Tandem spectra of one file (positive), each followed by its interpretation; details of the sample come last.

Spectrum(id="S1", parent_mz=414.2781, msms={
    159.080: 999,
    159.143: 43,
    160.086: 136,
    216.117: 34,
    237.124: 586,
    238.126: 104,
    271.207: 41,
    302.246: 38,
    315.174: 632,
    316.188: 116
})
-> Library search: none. Ranked ion formulas (unconfirmed): C21H40N3O3S+ (71% of fragment height). RT 312 s.

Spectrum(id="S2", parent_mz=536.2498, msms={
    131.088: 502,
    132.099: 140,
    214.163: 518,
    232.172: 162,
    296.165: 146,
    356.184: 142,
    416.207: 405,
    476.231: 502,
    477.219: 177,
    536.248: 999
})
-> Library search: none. Formula: undetermined. Precursor loses C2H4O2 to 476.231, C6H12O6 to 356.184. RT 316 s.

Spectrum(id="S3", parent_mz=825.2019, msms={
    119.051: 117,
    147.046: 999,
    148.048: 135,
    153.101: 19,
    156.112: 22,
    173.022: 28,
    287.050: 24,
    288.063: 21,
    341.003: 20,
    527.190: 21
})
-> Best ion formula, uncertain: C43H37O17+. This ion alone may not settle the call. Much of the strong signal is not assigned to this ion. RT 320 s.

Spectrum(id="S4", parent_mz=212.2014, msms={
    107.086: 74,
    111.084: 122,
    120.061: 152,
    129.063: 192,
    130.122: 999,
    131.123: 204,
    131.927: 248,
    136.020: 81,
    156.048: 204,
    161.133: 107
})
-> Best ion formula, uncertain: C13H26NO+. Much of the strong signal is not assigned to this ion. RT 322 s.

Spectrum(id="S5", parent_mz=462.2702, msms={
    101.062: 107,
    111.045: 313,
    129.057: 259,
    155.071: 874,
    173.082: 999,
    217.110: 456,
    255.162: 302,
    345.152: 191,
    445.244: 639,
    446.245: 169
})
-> Best ion formula, uncertain: C22H40NO9+. (p = 0.65). RT 325 s.
Assigned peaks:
  445.244: C22H37O9+ (NH3 lost)
  345.152: C16H25O8+ (C6H15NO lost)
  173.082: C8H13O4+
  155.071: C8H11O3+
  111.045: C6H7O2+

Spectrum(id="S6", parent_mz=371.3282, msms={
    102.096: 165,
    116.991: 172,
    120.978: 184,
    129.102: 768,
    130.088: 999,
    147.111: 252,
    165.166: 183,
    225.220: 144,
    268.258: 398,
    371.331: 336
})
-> Best ion formula, uncertain: C21H43N2O3+. RT 325 s.

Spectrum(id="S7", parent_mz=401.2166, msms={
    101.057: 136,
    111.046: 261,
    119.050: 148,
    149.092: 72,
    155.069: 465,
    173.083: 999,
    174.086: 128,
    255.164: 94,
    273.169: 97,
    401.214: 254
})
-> Best ion formula, uncertain: C20H33O8+. RT 326 s.

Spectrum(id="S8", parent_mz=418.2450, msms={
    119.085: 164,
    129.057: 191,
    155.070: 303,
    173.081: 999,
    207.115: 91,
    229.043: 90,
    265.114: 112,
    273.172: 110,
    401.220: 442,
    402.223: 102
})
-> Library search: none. Formula: undetermined. Precursor loses NH3 to 401.220. RT 328 s.

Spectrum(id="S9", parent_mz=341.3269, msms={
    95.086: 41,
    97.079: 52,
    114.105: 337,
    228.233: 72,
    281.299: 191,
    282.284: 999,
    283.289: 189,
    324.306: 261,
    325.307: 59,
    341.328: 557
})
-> The ion is C19H41N4O+. This scan alone may not settle the call. Much of the strong signal is not assigned to this ion. RT 329 s.

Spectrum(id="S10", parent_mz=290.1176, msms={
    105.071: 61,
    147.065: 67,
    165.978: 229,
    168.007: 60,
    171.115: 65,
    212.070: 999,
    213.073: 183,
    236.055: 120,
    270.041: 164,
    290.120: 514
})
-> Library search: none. Formula: undetermined. Precursor loses C6H6 to 212.070. By mass alone: 105.071 C8H9+. RT 331 s.

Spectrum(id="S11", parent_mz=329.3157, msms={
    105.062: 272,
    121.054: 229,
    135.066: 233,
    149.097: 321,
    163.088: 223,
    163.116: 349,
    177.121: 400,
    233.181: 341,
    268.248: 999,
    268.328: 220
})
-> The ion is C19H41N2O2+. This scan alone may not settle the call. Much of the strong signal is not assigned to this ion. RT 332 s.

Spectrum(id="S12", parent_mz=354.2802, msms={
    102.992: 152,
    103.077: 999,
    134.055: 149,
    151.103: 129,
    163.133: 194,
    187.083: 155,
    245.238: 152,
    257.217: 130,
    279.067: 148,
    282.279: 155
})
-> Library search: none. Formula: undetermined. By mass alone: 163.133 C8H19O3+. RT 334 s.

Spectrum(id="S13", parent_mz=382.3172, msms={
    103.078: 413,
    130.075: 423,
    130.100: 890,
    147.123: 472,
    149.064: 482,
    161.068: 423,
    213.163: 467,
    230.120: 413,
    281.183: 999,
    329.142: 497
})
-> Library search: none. Formula: undetermined. By mass alone: 147.123 C5H15N4O+. RT 336 s.

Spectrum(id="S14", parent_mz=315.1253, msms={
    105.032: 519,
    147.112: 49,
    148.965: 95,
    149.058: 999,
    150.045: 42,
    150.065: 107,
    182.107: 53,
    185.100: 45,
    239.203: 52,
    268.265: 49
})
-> Best ion formula, uncertain: C18H19O5+. This scan alone may not settle the call. Much of the strong signal is not assigned to this ion. RT 338 s.

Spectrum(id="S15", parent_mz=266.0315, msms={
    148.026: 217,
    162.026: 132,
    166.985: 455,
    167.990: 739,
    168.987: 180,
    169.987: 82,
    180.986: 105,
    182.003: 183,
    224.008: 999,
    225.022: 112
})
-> Best ion formula, uncertain: C12H12NO2S2+. This scan alone may not settle the call. Much of the strong signal is not assigned to this ion. RT 339 s.

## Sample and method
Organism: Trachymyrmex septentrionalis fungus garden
Instrument: maXis
Preparation in this study: Fungus gardens extracted with dichloromethane:methanol 2:1; UltiMate 3000 UPLC, Kinetex C18 1.7 um 50x2.1 mm column, maXis Q-TOF, ESI positive.
Sample: extract: dichloromethane-methanol 2:1; method: reverse phase C18, ESI positive, maXis Q-TOF; material: fungus garden; latitude and longitude as deposited: 33.01 N, 81.90 W
Title: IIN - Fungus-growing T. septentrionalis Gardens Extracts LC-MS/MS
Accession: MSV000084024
